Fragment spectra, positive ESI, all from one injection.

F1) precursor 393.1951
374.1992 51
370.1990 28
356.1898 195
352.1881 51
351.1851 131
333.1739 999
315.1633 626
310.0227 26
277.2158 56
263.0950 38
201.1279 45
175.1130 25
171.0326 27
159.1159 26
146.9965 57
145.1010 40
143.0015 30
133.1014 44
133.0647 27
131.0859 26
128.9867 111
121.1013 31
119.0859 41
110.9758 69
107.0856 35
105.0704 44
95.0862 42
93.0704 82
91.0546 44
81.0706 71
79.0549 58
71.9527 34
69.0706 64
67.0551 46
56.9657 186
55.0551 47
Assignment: Mass differences fit C2H2O to 351.1851, C2H4O2 to 333.1739. Fragments with one fitting formula: 93.0704 C7H9+, 81.0706 C6H9+, 79.0549 C6H7+. Collision energy 27.5.

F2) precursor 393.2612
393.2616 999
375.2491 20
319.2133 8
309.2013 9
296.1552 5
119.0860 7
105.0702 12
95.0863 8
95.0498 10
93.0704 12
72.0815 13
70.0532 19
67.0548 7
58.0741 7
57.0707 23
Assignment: Fragments with one fitting formula: 119.0860 C9H11+, 105.0702 C8H9+, 95.0863 C7H11+, 95.0498 C6H7O+, 93.0704 C7H9+, 72.0815 C4H10N+, 67.0548 C5H7+. Collision energy 27.5.

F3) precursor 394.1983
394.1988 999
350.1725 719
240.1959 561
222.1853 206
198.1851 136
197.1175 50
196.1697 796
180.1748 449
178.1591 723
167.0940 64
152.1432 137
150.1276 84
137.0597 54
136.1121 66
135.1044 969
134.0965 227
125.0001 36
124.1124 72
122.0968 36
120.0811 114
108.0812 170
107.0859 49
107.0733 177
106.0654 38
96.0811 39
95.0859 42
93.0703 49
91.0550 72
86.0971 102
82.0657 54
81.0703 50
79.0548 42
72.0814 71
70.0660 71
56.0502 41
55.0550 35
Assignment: Fragments with one fitting formula: 136.1121 C9H14N+, 134.0965 C9H12N+, 124.1124 C8H14N+, 120.0811 C8H10N+, 108.0812 C7H10N+, 107.0859 C8H11+, 93.0703 C7H9+, 91.0550 C7H7+, 86.0971 C5H12N+, 82.0657 C5H8N+, 81.0703 C6H9+, 72.0814 C4H10N+. Collision energy 27.5.

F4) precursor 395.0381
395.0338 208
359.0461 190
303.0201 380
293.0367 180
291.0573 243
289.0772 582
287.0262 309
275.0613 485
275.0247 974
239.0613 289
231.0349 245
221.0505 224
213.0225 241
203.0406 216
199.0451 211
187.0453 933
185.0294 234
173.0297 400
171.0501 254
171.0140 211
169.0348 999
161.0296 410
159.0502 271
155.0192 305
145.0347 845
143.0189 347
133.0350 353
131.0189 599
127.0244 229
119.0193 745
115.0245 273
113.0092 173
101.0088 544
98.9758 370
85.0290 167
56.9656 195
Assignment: Fragments with one fitting formula: 85.0290 C4H5O2+. Collision energy 27.5.

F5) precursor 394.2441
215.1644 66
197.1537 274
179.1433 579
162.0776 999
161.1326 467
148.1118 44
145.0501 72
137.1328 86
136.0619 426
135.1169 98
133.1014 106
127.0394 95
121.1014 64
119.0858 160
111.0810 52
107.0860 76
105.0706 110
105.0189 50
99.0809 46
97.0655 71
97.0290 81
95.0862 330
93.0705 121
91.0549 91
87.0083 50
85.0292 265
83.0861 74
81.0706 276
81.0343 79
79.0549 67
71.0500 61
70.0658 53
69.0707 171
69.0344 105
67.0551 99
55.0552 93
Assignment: C18H36NO8+; most likely C18H32O8 as [M+NH4]+. No structure assigned. Collision energy 27.5.
Assigned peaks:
m/z 55.0552 C4H7+
m/z 67.0551 C5H7+
m/z 69.0344 C4H5O+
m/z 69.0707 C5H9+
m/z 71.0500 C4H7O+
m/z 79.0549 C6H7+
m/z 81.0343 C5H5O+
m/z 81.0706 C6H9+
m/z 83.0861 C6H11+
m/z 85.0292 C4H5O2+
m/z 87.0083 C3H3O3+
m/z 91.0549 C7H7+
m/z 93.0705 C7H9+
m/z 95.0862 C7H11+
m/z 97.0290 C5H5O2+
m/z 97.0655 C6H9O+
m/z 99.0809 C6H11O+
m/z 105.0189 C3H5O4+
m/z 105.0706 C8H9+
m/z 107.0860 C8H11+
m/z 111.0810 C7H11O+
m/z 119.0858 C9H11+
m/z 121.1014 C9H13+
m/z 127.0394 C6H7O3+
m/z 133.1014 C10H13+
m/z 135.1169 C10H15+
m/z 137.1328 C10H17+
m/z 145.0501 C6H9O4+
m/z 161.1326 C12H17+
m/z 179.1433 C12H19O+
m/z 197.1537 C12H21O2+
m/z 215.1644 C12H23O3+

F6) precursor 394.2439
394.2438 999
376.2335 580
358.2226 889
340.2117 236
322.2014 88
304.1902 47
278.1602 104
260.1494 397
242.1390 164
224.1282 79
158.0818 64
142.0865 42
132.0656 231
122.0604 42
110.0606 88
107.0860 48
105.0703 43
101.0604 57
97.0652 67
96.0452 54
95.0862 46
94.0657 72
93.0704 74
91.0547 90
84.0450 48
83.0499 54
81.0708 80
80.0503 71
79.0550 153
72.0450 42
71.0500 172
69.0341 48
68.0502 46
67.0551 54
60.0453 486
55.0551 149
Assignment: Ion formula probably C18H36NO8+. Collision energy 27.5.
Assigned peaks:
m/z 55.0551 C4H7+
m/z 60.0453 C2H6NO+
m/z 67.0551 C5H7+
m/z 68.0502 C4H6N+
m/z 69.0341 C4H5O+
m/z 71.0500 C4H7O+
m/z 72.0450 C3H6NO+
m/z 79.0550 C6H7+
m/z 80.0503 C5H6N+
m/z 81.0708 C6H9+
m/z 83.0499 C5H7O+
m/z 84.0450 C4H6NO+
m/z 91.0547 C7H7+
m/z 93.0704 C7H9+
m/z 94.0657 C6H8N+
m/z 95.0862 C7H11+
m/z 96.0452 C5H6NO+
m/z 97.0652 C6H9O+
m/z 101.0604 C5H9O2+
m/z 105.0703 C8H9+
m/z 107.0860 C8H11+
m/z 110.0606 C6H8NO+
m/z 122.0604 C7H8NO+
m/z 132.0656 C5H10NO3+
m/z 142.0865 C7H12NO2+
m/z 158.0818 C7H12NO3+
m/z 260.1494 C12H22NO5+
m/z 278.1602 C12H24NO6+
m/z 322.2014 C18H28NO4+ loss of H8O4
m/z 358.2226 C18H32NO6+ loss of 2 H2O
m/z 376.2335 C18H34NO7+ loss of H2O
m/z 394.2438 precursor

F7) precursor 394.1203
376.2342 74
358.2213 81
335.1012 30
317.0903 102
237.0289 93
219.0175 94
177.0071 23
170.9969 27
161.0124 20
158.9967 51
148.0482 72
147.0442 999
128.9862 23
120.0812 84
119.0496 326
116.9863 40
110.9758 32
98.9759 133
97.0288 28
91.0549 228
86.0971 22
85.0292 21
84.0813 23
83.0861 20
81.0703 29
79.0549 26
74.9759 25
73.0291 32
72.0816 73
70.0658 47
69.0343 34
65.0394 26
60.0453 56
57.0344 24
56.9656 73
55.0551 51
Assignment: Fragments with one fitting formula: 120.0812 C8H10N+, 91.0549 C7H7+. Often a marker: 91.0549 (benzyl or tropylium); isomers are possible. Collision energy 27.5.

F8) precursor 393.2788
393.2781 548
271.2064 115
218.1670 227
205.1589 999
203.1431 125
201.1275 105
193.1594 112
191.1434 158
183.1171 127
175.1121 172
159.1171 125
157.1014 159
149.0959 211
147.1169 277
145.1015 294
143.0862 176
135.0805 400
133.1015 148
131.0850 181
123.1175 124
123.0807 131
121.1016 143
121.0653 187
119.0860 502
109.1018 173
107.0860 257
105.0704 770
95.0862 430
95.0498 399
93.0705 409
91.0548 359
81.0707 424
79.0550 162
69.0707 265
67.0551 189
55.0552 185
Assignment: Ion formula probably C27H37O2+. Collision energy 27.5.
Assigned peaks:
m/z 55.0552 C4H7+
m/z 67.0551 C5H7+
m/z 69.0707 C5H9+
m/z 79.0550 C6H7+
m/z 81.0707 C6H9+
m/z 91.0548 C7H7+
m/z 93.0705 C7H9+
m/z 95.0498 C6H7O+
m/z 95.0862 C7H11+
m/z 105.0704 C8H9+
m/z 107.0860 C8H11+
m/z 109.1018 C8H13+
m/z 119.0860 C9H11+
m/z 121.0653 C8H9O+
m/z 121.1016 C9H13+
m/z 123.0807 C8H11O+
m/z 123.1175 C9H15+
m/z 131.0850 C10H11+
m/z 133.1015 C10H13+
m/z 135.0805 C9H11O+
m/z 143.0862 C11H11+
m/z 145.1015 C11H13+
m/z 147.1169 C11H15+
m/z 149.0959 C10H13O+
m/z 157.1014 C12H13+
m/z 159.1171 C12H15+
m/z 175.1121 C12H15O+
m/z 183.1171 C14H15+
m/z 191.1434 C13H19O+
m/z 193.1594 C13H21O+
m/z 201.1275 C14H17O+
m/z 203.1431 C14H19O+
m/z 205.1589 C14H21O+
m/z 218.1670 C15H22O+•
m/z 271.2064 C19H27O+
m/z 393.2781 precursor

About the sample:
Species named by the depositors: Broussonetia papyrifera
MS platform: Q Exactive
Dataset: Reference metabolome of Broussonetia papyrifera, several tissues, redundant spectra removed
